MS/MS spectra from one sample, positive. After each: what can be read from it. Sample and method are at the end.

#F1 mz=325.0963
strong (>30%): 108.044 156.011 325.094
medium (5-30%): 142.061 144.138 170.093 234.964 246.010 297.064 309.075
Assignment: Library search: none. Formula candidates: C13H17N4O4S+ (score 0.40, explains 67%). RT 245 s.

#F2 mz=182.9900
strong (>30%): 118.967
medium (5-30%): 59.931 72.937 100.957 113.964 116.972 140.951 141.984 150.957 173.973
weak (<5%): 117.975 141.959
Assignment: Likely inorganic or metal-containing ion. Confidence 0.80. RT 247 s.

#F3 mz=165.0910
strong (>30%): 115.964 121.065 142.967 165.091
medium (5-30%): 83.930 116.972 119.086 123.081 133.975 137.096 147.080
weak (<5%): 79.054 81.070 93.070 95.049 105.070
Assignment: Ion formula C10H13O2+; adduct and structure open. Some main peaks are unassigned, so the spectrum may be mixed. RT 251 s.

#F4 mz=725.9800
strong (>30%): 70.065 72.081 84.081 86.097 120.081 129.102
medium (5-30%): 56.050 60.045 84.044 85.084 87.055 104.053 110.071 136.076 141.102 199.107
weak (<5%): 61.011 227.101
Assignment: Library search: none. No confident formula. RT 252 s.

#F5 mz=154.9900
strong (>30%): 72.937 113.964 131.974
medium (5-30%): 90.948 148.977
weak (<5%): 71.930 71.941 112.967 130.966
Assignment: Likely inorganic or metal-containing ion. Confidence 0.80. RT 254 s.

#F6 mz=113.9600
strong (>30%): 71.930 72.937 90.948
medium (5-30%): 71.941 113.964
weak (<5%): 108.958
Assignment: Likely inorganic or metal-containing ion. Confidence 0.80. RT 256 s.

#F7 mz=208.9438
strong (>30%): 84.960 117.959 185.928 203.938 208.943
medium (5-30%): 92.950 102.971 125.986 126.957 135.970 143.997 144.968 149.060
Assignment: Likely inorganic or metal-containing ion. Confidence 0.80. RT 257 s.

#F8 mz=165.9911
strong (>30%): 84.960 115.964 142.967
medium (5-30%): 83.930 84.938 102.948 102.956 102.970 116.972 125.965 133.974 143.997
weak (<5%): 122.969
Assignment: Likely inorganic or metal-containing ion. Confidence 0.80. RT 258 s.

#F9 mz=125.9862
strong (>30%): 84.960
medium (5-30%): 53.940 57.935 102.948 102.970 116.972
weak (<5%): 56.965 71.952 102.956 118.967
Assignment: Likely inorganic or metal-containing ion. Confidence 0.80. RT 258 s.

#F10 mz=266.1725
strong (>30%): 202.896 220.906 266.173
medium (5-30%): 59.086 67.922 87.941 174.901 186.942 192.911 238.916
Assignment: Likely inorganic or metal-containing ion. Confidence 0.80. RT 259 s.

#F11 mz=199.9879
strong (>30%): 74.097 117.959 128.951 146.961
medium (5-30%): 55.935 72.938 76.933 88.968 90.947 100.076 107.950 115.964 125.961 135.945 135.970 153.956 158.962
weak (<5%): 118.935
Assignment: Likely inorganic or metal-containing ion. Confidence 0.80. RT 261 s.

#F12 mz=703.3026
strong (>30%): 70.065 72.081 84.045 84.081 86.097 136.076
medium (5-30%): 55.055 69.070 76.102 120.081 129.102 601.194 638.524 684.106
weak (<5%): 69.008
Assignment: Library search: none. No confident formula. RT 262 s.

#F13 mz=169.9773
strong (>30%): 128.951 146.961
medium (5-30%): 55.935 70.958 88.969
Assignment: Likely inorganic or metal-containing ion. Confidence 0.80. RT 266 s.

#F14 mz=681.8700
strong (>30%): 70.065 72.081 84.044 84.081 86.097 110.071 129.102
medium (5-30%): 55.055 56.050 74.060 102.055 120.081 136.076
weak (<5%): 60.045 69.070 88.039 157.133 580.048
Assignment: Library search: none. No confident formula. RT 266 s.

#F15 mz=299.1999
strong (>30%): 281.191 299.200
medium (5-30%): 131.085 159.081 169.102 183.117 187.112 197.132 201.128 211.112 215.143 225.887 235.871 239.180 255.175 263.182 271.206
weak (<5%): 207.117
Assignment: Tentative composition C20H27O2+. Confidence 0.80. RT 270 s.
Peaks: 131.085: C10H11+ (C10H16O2 lost); 159.081: C11H11O+ (C9H16O lost); 169.102: C13H13+ (C7H14O2 lost); 183.117: C14H15+ (C6H12O2 lost); 187.112: C13H15O+ (C7H12O lost); 197.132: C15H17+ (C5H10O2 lost); 201.128: C14H17O+ (C6H10O lost); 211.112: C15H15O+ (C5H12O lost); 215.143: C15H19O+ (C5H8O lost); 239.180: C18H23+ (C2H4O2 lost); 255.175: C18H23O+ (C2H4O lost); 271.206: C19H27O+ (CO lost); 281.191: C20H25O+ (H2O lost); 299.200: C20H27O2+ precursor

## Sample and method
Organism: Mus musculus
MS platform: Q Exactive
Material: uterine cervix
Sex: female
Method: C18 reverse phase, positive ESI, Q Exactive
Extract: methanol-water (1:1)
Data set: ABX 3D Mouse Plates 17-21
